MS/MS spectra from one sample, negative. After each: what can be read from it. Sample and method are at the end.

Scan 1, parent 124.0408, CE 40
53.749:22 62.806:21 66.035:54[C4H4N- loss of C2H2O2] 94.030:100[C5H4NO- loss of CH2O] 109.408:22 124.041:60[C6H6NO2- precursor]
Which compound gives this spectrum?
Ion C6H6NO2-, likely [M-H]- of C6H7NO2; structure open. Likely class: Organooxygen compounds. Observed at 5.7 min.
Candidates for C6H7NO2 [M-H]-, with the chance of each: 5-(hydroxymethyl)-1H-pyrrole-2-carbaldehyde, O=Cc1ccc(CO)[nH]1, p=33%; 4-(hydroxymethyl)-1H-pyrrole-2-carbaldehyde, O=Cc1cc(CO)c[nH]1, p=11%; 3-(hydroxymethyl)-1H-pyrrole-2-carbaldehyde, O=Cc1[nH]ccc1CO, p=3%; other, p=53%

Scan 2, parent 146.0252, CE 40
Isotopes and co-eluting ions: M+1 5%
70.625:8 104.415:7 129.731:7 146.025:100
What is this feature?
Tentative composition C8H4NO2-. A better scan would help confirm this. Observed at 5.8 min.

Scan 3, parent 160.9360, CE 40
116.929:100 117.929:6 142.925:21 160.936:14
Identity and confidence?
Likely inorganic or metal-containing ion. Observed at 5.8 min.

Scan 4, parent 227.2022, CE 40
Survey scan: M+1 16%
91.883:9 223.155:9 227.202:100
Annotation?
Tentative composition C14H27O2-. A better scan would help confirm this. Observed at 5.8 min.

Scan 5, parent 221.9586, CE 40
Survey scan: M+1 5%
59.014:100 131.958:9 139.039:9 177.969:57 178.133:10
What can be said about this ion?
Losses from the precursor: CO2 to 177.969. Observed at 5.9 min.

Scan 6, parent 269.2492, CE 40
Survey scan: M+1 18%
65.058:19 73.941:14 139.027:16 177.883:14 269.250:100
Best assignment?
Composition C17H33O2-; not identified further. Observed at 5.9 min.

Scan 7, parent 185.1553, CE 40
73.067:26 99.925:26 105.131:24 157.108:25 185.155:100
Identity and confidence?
Ion C11H21O2-, likely [M-H]- of C11H22O2; structure open. The spectrum may be mixed. Observed at 5.9 min.

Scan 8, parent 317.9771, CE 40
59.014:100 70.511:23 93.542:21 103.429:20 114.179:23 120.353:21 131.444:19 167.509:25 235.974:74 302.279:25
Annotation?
Likely salt cluster ion: C6H11NO8PNaK-. Observed at 5.9 min.

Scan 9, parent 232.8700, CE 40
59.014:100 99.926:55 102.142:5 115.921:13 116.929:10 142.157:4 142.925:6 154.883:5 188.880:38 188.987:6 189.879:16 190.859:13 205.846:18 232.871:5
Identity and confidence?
Likely inorganic or metal-containing ion. The spectrum may be mixed. Observed at 5.9 min.

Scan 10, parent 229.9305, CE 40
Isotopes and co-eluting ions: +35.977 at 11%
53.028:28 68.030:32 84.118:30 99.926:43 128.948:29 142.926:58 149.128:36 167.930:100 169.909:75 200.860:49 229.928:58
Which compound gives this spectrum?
Likely inorganic or metal-containing ion. Observed at 5.9 min.

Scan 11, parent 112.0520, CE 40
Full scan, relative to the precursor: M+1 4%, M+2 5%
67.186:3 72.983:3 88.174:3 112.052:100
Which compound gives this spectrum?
Tentative composition C4H6N3O-. A better scan would help confirm this. Observed at 5.9 min.

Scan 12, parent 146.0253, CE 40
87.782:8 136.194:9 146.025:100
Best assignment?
Tentative composition C8H4NO2-. A better scan would help confirm this. Observed at 6.0 min.

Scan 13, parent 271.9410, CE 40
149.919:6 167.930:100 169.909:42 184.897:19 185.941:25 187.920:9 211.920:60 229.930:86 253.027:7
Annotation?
Likely inorganic or metal-containing ion. Observed at 6.0 min.

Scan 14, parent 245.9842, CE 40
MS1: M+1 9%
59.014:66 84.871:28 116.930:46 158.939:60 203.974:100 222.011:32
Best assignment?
Likely inorganic or metal-containing ion. Observed at 6.0 min.

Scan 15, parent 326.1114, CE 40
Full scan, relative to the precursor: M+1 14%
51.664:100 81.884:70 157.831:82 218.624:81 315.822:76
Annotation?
Tentative composition C12H16N5O6-. Another ion of the same compound would help confirm this. Some main peaks are unassigned, so the spectrum may be mixed. Observed at 6.0 min.

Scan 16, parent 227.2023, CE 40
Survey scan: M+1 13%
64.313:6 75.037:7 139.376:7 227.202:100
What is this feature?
Tentative composition C14H27O2-. A better scan would help confirm this. Observed at 6.0 min.

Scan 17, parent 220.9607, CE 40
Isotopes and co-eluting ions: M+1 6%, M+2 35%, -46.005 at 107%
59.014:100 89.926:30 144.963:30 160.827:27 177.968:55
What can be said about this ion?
Likely inorganic or metal-containing ion. A better scan would help confirm this. Observed at 6.1 min.

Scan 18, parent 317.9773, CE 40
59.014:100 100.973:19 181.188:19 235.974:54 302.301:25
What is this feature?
Likely salt cluster ion: C6H11NO8PNaK-. A better scan would help confirm this. Observed at 6.1 min.

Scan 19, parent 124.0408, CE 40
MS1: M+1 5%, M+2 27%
89.299:23 94.030:100[C5H4NO- loss of CH2O] 119.505:24 124.041:75[C6H6NO2- precursor]
What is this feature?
Ion C6H6NO2-, likely [M-H]- of C6H7NO2; structure open. A better scan would help confirm this. Observed at 6.1 min.
Candidates for C6H7NO2 [M-H]-, with the chance of each: 5-(hydroxymethyl)-1H-pyrrole-2-carbaldehyde, O=Cc1ccc(CO)[nH]1, p=11%; 3-Hydroxypyridine-2-methanol, OCc1ncccc1O, p=3%; other, p=86%

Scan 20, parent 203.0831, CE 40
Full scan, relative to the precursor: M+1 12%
59.014:16[C2H3O2- acetate or sugar cross-ring ion] 72.009:23[C2H2NO2-] 74.025:37[C2H4NO2- glycinate] 99.926:7 100.926:2 101.924:4 116.051:100[C8H6N- loss of C3H5NO2] 116.929:20 117.054:2 130.067:2 140.930:5 141.929:30 142.067:25[C10H8N- loss of CH3NO2] 142.925:21 158.941:4 159.093:17[C10H11N2- loss of CO2] 159.940:14 160.893:7 160.936:9 161.894:3 186.057:3 203.083:64[C11H11N2O2- precursor]
What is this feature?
[M-H]- of C11H12N2O2, probably Tryptophan, NC(Cc1c[nH]c2ccccc12)C(=O)O. Observed at 6.1 min.
Candidates for C11H12N2O2 [M-H]-, with the chance of each: Tryptophan, NC(Cc1c[nH]c2ccccc12)C(=O)O, p=83%; 3-amino-3-(1H-indol-3-yl)propanoic acid, NC(CC(=O)O)c1c[nH]c2ccccc12, p=3%; other, p=14%

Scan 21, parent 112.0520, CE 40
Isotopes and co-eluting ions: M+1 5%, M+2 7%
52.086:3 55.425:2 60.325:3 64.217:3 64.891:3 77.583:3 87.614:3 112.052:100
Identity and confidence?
Tentative composition C4H6N3O-. A better scan would help confirm this. Observed at 6.1 min.

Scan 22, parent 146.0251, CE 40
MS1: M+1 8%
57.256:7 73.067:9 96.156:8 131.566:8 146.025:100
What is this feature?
Tentative composition C8H4NO2-. A better scan would help confirm this. Observed at 6.1 min.

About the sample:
Source: Mus musculus
Mass spectrometer: Thermo Q Exactive HF hybrid Orbitrap
Preparation in this study: Cortex ground in liquid nitrogen, extracted with 80% methanol, diluted to 53% methanol, centrifuged. Reversed-phase UHPLC (Hypersil GOLD aQ) on Q Exactive HF, positive and negative modes; Compound Discoverer 3.1.
Sample: genotype: wild type; material: anterior cingulate cortex; strain: C57 (wild-type control for Shank3b); sample source: Anterior Cingulate Cortex; chromatography: Reversed phase; Thermo Hypersil GOLD aQ (100 x 2.1mm,1.9um)
Project: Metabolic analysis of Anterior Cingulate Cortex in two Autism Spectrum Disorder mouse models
